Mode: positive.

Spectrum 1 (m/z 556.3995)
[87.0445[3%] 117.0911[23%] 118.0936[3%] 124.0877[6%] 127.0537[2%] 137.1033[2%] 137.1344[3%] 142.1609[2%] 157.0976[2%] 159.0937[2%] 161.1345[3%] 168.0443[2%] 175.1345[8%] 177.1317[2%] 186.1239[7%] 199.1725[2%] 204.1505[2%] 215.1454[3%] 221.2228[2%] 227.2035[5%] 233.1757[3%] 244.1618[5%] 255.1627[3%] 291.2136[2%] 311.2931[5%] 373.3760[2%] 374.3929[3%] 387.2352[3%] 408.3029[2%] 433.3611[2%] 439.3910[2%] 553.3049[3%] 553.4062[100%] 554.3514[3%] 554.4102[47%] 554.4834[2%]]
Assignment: Ion formula probably C34H54NO5+. This scan alone may not settle the call. Much of the strong signal is not assigned to this ion. It comes off at 527 s.

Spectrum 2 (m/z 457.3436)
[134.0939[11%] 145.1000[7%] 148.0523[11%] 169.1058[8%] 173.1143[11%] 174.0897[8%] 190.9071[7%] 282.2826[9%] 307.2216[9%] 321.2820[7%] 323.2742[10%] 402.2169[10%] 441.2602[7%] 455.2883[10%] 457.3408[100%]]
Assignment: Ion formula probably C28H45N2O3+. This scan alone may not settle the call. It comes off at 528 s.

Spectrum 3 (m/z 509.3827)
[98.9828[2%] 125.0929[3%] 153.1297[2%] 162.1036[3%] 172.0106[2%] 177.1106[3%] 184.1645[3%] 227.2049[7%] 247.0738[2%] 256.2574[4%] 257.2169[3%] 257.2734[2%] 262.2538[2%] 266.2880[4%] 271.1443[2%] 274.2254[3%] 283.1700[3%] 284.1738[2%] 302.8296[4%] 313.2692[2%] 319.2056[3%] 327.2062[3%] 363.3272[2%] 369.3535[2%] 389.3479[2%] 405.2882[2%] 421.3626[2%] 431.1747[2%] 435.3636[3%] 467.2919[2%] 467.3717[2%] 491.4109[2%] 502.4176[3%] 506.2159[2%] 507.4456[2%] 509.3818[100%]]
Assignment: Ion formula probably C30H53O6+. This scan alone may not settle the call. It comes off at 530 s.

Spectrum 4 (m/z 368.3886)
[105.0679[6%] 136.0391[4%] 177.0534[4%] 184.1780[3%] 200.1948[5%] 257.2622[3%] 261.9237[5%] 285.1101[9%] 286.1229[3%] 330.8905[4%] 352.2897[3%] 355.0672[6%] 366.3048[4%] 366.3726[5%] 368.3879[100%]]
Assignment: Ion formula probably C24H50NO+. This scan alone may not settle the call. It comes off at 532 s.

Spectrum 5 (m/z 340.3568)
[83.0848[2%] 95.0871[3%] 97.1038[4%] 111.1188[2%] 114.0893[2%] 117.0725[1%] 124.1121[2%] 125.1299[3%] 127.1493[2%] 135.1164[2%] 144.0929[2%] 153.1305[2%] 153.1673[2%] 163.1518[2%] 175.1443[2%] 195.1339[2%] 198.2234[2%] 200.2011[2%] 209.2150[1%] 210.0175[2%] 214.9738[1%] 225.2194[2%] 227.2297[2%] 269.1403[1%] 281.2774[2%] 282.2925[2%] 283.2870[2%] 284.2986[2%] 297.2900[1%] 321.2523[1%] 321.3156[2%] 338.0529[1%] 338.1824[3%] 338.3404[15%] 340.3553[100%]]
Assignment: Ion formula probably C22H46NO+. It comes off at 533 s.

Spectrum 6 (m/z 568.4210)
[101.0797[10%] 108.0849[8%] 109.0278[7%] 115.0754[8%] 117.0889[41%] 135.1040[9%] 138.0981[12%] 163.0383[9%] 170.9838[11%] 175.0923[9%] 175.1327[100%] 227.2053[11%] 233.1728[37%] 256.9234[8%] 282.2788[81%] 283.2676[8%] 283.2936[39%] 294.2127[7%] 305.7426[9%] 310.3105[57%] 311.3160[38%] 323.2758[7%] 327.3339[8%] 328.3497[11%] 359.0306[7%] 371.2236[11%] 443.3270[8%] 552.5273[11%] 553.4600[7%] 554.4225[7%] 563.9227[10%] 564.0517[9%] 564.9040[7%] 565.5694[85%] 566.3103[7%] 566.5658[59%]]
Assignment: Ion formula probably C32H58NO7+. It comes off at 536 s.

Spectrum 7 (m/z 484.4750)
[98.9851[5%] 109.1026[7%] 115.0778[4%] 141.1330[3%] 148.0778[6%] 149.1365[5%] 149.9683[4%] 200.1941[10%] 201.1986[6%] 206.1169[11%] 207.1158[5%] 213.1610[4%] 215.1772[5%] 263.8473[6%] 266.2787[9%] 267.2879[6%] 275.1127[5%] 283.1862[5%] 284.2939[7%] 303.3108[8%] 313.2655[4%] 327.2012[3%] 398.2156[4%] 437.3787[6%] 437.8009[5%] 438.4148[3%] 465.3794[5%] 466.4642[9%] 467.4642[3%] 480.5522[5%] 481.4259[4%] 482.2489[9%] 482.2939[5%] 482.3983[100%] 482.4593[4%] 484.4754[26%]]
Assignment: Ion formula probably C30H62NO3+. This scan alone may not settle the call. Much of the strong signal is not assigned to this ion. It comes off at 539 s.

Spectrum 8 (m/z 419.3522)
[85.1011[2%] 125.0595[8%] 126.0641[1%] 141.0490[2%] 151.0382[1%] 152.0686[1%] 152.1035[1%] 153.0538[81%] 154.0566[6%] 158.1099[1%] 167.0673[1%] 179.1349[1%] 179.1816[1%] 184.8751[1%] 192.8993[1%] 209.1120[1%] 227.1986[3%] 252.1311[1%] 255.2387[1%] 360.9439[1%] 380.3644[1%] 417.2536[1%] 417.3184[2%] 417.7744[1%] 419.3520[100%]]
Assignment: C27H47O3+; most likely C27H46O3 as [M+H]+. No structure assigned. This scan alone may not settle the call. (p = 0.76). It comes off at 540 s.
Annotated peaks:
m/z 125.0595 C7H9O2+
m/z 153.0538 C8H9O3+
m/z 419.3520 C27H47O3+ (precursor)

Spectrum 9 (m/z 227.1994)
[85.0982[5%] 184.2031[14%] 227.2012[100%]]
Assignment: Ion formula probably C14H27O2+. This scan alone may not settle the call. It comes off at 540 s.

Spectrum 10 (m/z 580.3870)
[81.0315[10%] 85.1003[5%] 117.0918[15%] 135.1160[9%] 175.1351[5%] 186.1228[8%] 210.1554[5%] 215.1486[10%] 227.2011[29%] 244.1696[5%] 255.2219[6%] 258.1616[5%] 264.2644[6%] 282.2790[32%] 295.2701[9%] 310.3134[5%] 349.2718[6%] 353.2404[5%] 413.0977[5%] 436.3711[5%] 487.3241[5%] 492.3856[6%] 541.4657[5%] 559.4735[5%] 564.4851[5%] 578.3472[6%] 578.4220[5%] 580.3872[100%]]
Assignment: Fragments with one fitting formula: 135.1160 C10H15+, 85.1003 C6H13+. It comes off at 542 s.

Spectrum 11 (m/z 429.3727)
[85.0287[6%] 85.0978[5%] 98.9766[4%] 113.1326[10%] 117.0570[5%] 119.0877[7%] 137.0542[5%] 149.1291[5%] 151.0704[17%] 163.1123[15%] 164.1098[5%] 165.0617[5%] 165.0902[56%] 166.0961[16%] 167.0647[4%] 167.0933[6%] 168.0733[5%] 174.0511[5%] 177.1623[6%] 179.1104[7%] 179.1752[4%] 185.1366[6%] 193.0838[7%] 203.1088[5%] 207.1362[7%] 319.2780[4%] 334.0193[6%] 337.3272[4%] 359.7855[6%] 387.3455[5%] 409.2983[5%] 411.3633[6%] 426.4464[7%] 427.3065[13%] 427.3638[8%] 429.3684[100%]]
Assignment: Fragments with one fitting formula: 113.1326 C8H17+, 85.0287 C4H5O2+. It comes off at 544 s.

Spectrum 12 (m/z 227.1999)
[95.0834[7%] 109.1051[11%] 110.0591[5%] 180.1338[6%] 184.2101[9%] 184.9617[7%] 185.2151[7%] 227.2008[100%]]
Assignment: Ion formula probably C14H27O2+. This scan alone may not settle the call. It comes off at 544 s.

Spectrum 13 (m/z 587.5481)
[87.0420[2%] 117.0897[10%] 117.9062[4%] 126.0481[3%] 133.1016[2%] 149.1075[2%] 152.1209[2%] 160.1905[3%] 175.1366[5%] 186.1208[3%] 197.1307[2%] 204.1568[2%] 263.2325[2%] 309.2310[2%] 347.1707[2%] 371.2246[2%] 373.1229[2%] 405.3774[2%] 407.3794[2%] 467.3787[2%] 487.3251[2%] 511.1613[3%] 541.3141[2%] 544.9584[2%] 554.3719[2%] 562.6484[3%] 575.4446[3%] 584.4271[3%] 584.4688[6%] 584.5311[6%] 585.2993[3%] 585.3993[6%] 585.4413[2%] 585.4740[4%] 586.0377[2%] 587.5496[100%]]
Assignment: The ion is C36H72N2NaO2+. This ion alone may not settle the call. It comes off at 545 s.

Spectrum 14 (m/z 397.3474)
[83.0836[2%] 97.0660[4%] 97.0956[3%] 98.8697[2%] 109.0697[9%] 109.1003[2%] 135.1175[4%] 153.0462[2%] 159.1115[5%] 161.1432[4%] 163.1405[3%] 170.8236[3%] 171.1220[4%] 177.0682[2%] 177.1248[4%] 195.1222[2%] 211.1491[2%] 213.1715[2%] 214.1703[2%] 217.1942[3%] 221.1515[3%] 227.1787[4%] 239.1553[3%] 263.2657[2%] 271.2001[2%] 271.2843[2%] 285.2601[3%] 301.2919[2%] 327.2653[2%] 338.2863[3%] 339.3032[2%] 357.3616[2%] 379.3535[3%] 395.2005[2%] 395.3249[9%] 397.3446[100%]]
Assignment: The ion is C28H45O+. This scan alone may not settle the call. It comes off at 547 s.

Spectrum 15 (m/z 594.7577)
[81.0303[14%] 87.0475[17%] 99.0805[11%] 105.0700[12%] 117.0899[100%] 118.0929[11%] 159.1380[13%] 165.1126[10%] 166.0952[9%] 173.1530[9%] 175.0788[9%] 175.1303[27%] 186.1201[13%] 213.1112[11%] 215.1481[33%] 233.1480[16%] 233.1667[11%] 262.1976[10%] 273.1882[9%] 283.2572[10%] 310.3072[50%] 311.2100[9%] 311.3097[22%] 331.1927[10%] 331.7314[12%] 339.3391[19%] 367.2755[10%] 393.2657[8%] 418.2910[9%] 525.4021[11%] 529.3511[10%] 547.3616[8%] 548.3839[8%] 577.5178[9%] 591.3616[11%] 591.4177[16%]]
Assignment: Fragments with one fitting formula: 159.1380 C9H19O2+, 105.0700 C8H9+, 99.0805 C6H11O+. It comes off at 547 s.

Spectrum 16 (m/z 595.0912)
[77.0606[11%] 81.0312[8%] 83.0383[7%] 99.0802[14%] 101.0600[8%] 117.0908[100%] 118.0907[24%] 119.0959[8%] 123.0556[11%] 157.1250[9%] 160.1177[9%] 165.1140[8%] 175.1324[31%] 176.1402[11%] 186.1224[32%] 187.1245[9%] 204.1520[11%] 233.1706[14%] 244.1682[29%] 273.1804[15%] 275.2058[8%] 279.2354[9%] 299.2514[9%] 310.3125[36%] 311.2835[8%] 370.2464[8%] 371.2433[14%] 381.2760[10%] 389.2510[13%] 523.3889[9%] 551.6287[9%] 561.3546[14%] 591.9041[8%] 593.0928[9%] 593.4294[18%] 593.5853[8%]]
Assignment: Fragments with one fitting formula: 123.0556 C6H7N2O+, 117.0908 C6H13O2+, 101.0600 C5H9O2+, 99.0802 C6H11O+. It comes off at 549 s.

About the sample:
Source: Homo sapiens
Instrument: maXis
Study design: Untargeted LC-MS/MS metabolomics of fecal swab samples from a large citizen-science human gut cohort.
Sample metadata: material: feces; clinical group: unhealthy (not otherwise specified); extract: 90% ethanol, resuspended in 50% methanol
Dataset: AmericanGut3K dataset
